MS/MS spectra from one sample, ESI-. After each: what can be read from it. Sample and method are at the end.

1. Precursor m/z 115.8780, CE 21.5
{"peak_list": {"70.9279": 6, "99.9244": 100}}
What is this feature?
Likely inorganic or metal-containing ion. A better scan would help confirm this. (p = 0.78) The spectrum may be mixed. RT 271 s.

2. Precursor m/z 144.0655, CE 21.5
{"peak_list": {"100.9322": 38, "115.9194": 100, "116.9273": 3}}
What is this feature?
Likely inorganic or metal-containing ion. (p = 0.80). RT 271 s.

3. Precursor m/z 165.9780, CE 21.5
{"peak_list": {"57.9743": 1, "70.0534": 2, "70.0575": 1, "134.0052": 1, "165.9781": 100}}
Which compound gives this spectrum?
Likely inorganic or metal-containing ion. A better scan would help confirm this. (p = 0.78). RT 272 s.

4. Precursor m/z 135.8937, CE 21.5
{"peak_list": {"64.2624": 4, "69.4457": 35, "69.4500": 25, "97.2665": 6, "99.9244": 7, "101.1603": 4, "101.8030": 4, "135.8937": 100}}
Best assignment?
Likely inorganic or metal-containing ion. A better scan would help confirm this. (p = 0.78). RT 273 s.

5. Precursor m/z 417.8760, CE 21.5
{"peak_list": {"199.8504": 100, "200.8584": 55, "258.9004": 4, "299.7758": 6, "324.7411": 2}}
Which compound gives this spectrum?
Likely inorganic or metal-containing ion. (p = 0.80). RT 274 s.

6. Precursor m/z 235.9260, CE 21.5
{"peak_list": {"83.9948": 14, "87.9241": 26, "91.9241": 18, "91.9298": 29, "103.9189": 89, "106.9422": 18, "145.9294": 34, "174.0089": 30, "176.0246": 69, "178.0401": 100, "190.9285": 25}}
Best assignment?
Likely inorganic or metal-containing ion. (p = 0.80). RT 275 s.

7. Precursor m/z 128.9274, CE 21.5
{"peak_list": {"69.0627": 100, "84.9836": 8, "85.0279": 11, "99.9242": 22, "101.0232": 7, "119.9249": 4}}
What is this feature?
Likely inorganic or metal-containing ion. A better scan would help confirm this. (p = 0.78) The spectrum may be mixed. RT 275 s.

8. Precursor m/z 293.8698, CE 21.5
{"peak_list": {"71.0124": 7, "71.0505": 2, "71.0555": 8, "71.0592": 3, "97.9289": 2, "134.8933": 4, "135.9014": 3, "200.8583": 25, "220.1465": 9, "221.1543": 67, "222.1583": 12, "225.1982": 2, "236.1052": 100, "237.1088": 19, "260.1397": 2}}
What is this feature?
Likely inorganic or metal-containing ion. A better scan would help confirm this. (p = 0.78) The spectrum may be mixed. RT 276 s.

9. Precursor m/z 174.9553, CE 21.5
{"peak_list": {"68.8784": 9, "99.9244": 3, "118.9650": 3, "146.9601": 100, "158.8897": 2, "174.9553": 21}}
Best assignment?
Likely inorganic or metal-containing ion. (p = 0.80). RT 277 s.

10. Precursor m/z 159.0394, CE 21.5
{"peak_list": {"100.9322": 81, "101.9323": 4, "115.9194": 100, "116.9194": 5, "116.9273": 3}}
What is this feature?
Likely inorganic or metal-containing ion. (p = 0.80) The spectrum may be mixed. RT 279 s.

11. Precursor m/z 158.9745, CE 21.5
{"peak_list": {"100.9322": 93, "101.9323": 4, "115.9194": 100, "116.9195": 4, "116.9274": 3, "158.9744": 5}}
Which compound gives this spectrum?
Likely inorganic or metal-containing ion. (p = 0.80). RT 280 s.

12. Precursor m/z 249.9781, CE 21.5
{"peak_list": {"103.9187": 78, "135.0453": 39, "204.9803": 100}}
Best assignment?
Likely inorganic or metal-containing ion. A better scan would help confirm this. (p = 0.78). RT 280 s.

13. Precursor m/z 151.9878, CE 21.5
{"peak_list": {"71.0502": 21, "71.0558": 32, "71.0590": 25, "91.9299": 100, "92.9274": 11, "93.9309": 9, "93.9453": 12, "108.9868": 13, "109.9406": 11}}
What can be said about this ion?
Likely inorganic or metal-containing ion. (p = 0.80). RT 281 s.

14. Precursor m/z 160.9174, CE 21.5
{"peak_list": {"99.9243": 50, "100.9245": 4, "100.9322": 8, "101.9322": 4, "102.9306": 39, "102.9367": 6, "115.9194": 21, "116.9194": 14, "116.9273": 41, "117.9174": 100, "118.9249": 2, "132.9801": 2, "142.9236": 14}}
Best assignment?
Likely inorganic or metal-containing ion. (p = 0.80) The spectrum may be mixed. RT 282 s.

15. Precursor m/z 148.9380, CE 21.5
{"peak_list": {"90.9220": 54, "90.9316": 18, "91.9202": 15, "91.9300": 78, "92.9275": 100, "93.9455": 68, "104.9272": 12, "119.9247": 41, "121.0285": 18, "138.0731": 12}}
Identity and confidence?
Likely inorganic or metal-containing ion. (p = 0.80) The spectrum may be mixed. RT 282 s.

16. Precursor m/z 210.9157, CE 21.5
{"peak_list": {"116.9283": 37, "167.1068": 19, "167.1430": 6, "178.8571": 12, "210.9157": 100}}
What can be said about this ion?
Likely inorganic or metal-containing ion. (p = 0.80). RT 282 s.

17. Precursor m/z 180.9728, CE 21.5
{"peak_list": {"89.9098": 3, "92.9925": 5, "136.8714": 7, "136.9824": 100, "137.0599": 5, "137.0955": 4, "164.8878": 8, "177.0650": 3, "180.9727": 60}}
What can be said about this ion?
Likely inorganic or metal-containing ion. (p = 0.80). RT 282 s.

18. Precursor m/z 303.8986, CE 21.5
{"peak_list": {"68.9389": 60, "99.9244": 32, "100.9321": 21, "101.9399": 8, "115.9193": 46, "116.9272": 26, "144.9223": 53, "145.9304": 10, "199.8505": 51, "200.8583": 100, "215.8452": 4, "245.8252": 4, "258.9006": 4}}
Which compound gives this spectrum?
Likely inorganic or metal-containing ion. (p = 0.80). RT 283 s.

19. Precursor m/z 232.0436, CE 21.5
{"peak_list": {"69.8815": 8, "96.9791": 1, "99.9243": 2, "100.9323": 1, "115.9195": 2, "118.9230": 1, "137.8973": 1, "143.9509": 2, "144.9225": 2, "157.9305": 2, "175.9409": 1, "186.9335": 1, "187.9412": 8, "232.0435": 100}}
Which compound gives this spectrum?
Likely inorganic or metal-containing ion. (p = 0.80). RT 283 s.

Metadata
Organism or sample type: Solanum lycopersicum
Mass spectrometer: Thermo Q Exactive Plus Orbitrap
Preparation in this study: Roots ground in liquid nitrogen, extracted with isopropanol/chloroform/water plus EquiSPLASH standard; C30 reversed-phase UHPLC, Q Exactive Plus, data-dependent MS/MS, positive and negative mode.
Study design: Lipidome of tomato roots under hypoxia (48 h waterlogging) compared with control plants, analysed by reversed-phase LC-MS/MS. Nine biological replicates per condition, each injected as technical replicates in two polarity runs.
Treatment: control (no waterlogging)
Method: C30 reversed phase, negative mode
Material: roots
Extract: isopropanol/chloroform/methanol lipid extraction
Strain: Moneymaker
Study: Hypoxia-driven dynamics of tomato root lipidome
